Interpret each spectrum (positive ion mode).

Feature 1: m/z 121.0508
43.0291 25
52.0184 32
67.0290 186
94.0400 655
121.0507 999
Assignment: Likely Purine, c1ncc2nc[nH]c2n1 (C5H4N4, [M+H]+).
Peak formulas, by exact mass: 121.0507 C5H5N4+ precursor; 94.0400 C4H4N3+ (HCN lost); 67.0290 C3H3N2+ (C2H2N2 lost); 52.0184 C3H2N+ (C2H3N3 lost)
Candidates for C5H4N4 [M+H]+, with the chance of each: Purine, c1ncc2nc[nH]c2n1, p=86%; not listed, p=14%

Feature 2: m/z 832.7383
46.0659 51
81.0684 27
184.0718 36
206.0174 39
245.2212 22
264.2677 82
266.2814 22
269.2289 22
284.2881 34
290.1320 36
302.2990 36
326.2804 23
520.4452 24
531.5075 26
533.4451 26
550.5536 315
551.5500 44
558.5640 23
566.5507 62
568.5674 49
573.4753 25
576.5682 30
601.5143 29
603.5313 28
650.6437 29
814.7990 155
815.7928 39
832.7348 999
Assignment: Ion formula probably C52H98NO6+. Class: Glycerolipids.
Peak formulas, by exact mass: 832.7348 C52H98NO6+ precursor; 650.6437 C42H84NO3+; 603.5313 C39H71O4+; 576.5682 C38H74NO2+; 568.5674 C36H74NO3+; 566.5507 C36H72NO3+; 550.5536 C36H72NO2+; 264.2677 C18H34N+

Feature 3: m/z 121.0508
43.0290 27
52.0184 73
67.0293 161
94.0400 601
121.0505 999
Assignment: Likely Purine, c1ncc2nc[nH]c2n1 (C5H4N4, [M+H]+).
Peak formulas, by exact mass: 121.0505 C5H5N4+ precursor; 94.0400 C4H4N3+ (HCN lost); 67.0293 C3H3N2+ (C2H2N2 lost); 52.0184 C3H2N+ (C2H3N3 lost)
Candidates for C5H4N4 [M+H]+, with the chance of each: Purine, c1ncc2nc[nH]c2n1, p=86%; not listed, p=14%

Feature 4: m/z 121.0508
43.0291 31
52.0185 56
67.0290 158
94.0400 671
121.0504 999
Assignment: Likely Purine, c1ncc2nc[nH]c2n1 (C5H4N4, [M+H]+).
Peak formulas, by exact mass: 121.0504 C5H5N4+ precursor; 94.0400 C4H4N3+ (HCN lost); 67.0290 C3H3N2+ (C2H2N2 lost); 52.0185 C3H2N+ (C2H3N3 lost)
Candidates for C5H4N4 [M+H]+, with the chance of each: Purine, c1ncc2nc[nH]c2n1, p=86%; not listed, p=14%

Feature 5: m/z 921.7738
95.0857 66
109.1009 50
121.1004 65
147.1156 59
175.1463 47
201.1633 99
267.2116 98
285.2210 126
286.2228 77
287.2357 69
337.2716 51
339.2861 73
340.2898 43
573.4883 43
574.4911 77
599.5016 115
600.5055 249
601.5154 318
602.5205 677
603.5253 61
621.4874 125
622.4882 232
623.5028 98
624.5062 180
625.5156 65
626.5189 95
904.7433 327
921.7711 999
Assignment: Neutral losses: NH3 to 904.7433. By mass alone: 121.1004 C9H13+, 109.1009 C8H13+, 95.0857 C7H11+.

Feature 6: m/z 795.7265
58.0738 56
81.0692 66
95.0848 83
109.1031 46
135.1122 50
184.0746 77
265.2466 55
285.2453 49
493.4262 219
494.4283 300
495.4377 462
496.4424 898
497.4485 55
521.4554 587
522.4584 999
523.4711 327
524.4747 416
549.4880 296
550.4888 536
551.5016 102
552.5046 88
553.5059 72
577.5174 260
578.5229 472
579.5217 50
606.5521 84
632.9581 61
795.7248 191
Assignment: By mass alone: 95.0848 C7H11+, 81.0692 C6H9+.

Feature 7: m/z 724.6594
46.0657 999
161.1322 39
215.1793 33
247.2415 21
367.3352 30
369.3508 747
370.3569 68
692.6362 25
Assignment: By mass alone: 46.0657 C2H8N+. Tentative formulas, best first: C48H86NO3+ 0.83.

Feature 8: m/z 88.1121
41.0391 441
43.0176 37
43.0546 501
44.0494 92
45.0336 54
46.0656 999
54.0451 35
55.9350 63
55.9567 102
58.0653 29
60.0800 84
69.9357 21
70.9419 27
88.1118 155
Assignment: C5H14N+; most likely C5H13N as [M+H]+. No structure assigned. Class: Organonitrogen compounds.
Peak formulas, by exact mass: 88.1118 C5H14N+ precursor; 60.0800 C3H10N+ (C2H4 lost); 46.0656 C2H8N+ (C3H6 lost); 44.0494 C2H6N+ (C3H8 lost); 43.0546 C3H7+ (C2H7N lost); 41.0391 C3H5+ (C2H9N lost)
Candidates for C5H13N [M+H]+, with the chance of each: N-ethylpropan-1-amine, CCCNCC, p=16%; N,N-dimethylpropan-1-amine, CCCN(C)C, p=8%; N-ethylpropan-2-amine, CCNC(C)C, p=4%; methanidyl-methyl-propan-2-ylazanium, [CH2-][NH+](C)C(C)C, p=3%; not listed, p=69%

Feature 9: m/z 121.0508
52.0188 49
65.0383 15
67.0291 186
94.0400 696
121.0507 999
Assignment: Likely Purine, c1ncc2nc[nH]c2n1 (C5H4N4, [M+H]+).
Peak formulas, by exact mass: 121.0507 C5H5N4+ precursor; 94.0400 C4H4N3+ (HCN lost); 67.0291 C3H3N2+ (C2H2N2 lost); 52.0188 C3H2N+ (C2H3N3 lost)
Candidates for C5H4N4 [M+H]+, with the chance of each: Purine, c1ncc2nc[nH]c2n1, p=86%; not listed, p=14%

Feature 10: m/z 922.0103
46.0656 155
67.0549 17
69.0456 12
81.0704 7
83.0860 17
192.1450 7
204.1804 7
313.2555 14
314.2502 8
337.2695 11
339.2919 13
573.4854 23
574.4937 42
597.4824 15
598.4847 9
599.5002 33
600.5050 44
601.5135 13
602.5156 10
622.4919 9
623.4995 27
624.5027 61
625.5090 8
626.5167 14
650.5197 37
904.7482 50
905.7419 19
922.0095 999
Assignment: By mass alone: 83.0860 C6H11+, 67.0549 C5H7+, 46.0656 C2H8N+.

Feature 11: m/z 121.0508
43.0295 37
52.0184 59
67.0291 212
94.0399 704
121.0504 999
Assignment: Likely Purine, c1ncc2nc[nH]c2n1 (C5H4N4, [M+H]+).
Peak formulas, by exact mass: 121.0504 C5H5N4+ precursor; 94.0399 C4H4N3+ (HCN lost); 67.0291 C3H3N2+ (C2H2N2 lost); 52.0184 C3H2N+ (C2H3N3 lost)
Candidates for C5H4N4 [M+H]+, with the chance of each: Purine, c1ncc2nc[nH]c2n1, p=86%; not listed, p=14%

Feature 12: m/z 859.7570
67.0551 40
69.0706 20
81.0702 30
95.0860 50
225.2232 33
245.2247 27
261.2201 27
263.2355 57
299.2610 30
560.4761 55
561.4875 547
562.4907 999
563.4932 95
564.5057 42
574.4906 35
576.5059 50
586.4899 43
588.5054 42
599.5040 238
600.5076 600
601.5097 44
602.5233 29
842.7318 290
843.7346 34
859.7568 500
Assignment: Neutral losses: NH3 to 842.7318. By mass alone: 95.0860 C7H11+.

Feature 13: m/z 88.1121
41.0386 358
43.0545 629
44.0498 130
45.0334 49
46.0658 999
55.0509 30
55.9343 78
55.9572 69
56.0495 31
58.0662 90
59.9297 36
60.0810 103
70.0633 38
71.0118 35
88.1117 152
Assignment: C5H14N+; most likely C5H13N as [M+H]+. No structure assigned. Class: Organonitrogen compounds.
Peak formulas, by exact mass: 88.1117 C5H14N+ precursor; 60.0810 C3H10N+ (C2H4 lost); 46.0658 C2H8N+ (C3H6 lost); 44.0498 C2H6N+ (C3H8 lost); 43.0545 C3H7+ (C2H7N lost); 41.0386 C3H5+ (C2H9N lost)
Candidates for C5H13N [M+H]+, with the chance of each: N-ethylpropan-1-amine, CCCNCC, p=16%; N,N-dimethylpropan-1-amine, CCCN(C)C, p=8%; N-ethylpropan-2-amine, CCNC(C)C, p=4%; methanidyl-methyl-propan-2-ylazanium, [CH2-][NH+](C)C(C)C, p=3%; not listed, p=69%

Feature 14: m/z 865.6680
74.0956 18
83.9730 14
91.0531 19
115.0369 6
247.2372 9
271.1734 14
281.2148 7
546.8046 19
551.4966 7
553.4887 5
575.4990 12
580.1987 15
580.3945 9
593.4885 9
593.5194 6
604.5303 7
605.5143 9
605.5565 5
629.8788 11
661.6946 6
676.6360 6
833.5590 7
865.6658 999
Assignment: Composition C53H94KO6+; not identified further. This ion alone may not settle the call.

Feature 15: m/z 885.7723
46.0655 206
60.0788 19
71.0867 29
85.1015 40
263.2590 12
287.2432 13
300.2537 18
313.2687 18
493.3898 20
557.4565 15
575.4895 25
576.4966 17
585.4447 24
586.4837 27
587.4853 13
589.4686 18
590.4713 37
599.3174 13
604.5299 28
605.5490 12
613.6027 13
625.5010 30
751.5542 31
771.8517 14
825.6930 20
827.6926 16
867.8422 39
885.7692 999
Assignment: By mass alone: 85.1015 C6H13+, 46.0655 C2H8N+.

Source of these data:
Sample origin: Homo sapiens
MS platform: 6545 Q-TOF LC/MS
Study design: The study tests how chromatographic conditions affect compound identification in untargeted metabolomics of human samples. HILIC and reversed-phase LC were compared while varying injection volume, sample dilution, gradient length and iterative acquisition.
Dose: 30 uL injection
Data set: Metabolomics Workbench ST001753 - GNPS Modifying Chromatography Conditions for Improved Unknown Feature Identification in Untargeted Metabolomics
